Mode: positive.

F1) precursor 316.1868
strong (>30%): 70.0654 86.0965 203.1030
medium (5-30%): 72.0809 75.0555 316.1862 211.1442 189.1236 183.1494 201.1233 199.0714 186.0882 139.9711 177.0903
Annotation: [M+H]+ of C14H25N3O5; a weak lead is Leu-Pro-Ser, CC(C)CC(N)C(=O)N1CCCC1C(=O)NC(CO)C(=O)O or something close to it. Likely class: Polypeptides. Confidence 0.51. Retention time: 0.6 min.
Structure candidates for C14H25N3O5 [M+H]+, most likely first: Ile-Pro-Ser, CCC(C)C(N)C(=O)N1CCCC1C(=O)NC(CO)C(=O)O, p=30%; Leu-Pro-Ser, CC(C)CC(N)C(=O)N1CCCC1C(=O)NC(CO)C(=O)O, p=3%; none of these, p=67%
Assigned peaks: 70.0654 = C4H8N+; 72.0809 = C4H10N+; 75.0555 = C2H7N2O+; 86.0965 = C5H12N+; 177.0903 = C11H13O2+; 183.1494 = C10H19N2O+; 186.0882 = C7H12N3O3+; 189.1236 = C8H17N2O3+; 199.0714 = C8H11N2O4+; 201.1233 = C9H17N2O3+; 203.1030 = C8H15N2O4+; 211.1442 = C11H19N2O2+; 316.1862 = precursor

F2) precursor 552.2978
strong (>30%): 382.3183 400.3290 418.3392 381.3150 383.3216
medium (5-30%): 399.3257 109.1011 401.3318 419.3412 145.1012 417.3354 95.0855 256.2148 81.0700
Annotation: Best ion formula, uncertain: C27H47NNaO7S+. This ion alone may not settle the call. Retention time: 3.9 min.

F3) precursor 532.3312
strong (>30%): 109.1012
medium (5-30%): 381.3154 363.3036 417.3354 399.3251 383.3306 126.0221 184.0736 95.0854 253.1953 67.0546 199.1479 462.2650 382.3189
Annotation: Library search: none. No formula scored well. Fragments with one fitting formula: 109.1012 C8H13+, 95.0854 C7H11+, 67.0546 C5H7+. Retention time: 4.5 min.

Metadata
Organism or sample type: Mus sp.
Mass spectrometer: Q Exactive
Preparation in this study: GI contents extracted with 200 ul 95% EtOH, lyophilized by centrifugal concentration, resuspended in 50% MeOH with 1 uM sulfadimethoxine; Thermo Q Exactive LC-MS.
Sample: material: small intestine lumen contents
Dataset: Mice GI lumen contents
Tags: Metabolomics, Mice, Mice GI contents
MassIVE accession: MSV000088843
